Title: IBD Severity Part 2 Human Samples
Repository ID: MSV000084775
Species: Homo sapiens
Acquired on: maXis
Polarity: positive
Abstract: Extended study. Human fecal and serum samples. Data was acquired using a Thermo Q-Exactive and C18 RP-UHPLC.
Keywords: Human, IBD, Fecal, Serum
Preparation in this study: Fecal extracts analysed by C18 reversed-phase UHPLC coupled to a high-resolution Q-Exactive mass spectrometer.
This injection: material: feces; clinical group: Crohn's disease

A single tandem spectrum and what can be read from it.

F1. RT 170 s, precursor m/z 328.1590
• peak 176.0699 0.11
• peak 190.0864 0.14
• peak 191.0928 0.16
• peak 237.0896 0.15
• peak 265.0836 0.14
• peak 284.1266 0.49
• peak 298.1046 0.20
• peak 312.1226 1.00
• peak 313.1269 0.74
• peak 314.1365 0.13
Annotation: C19H22NO4+; most likely C19H21NO4 as [M+H]+. No structure assigned. Confidence 0.74.
Ranked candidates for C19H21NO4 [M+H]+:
  COc1ccc(C2=NCCc3cc(OC)c(OC)cc32)cc1OC 0.17
  something else 0.83
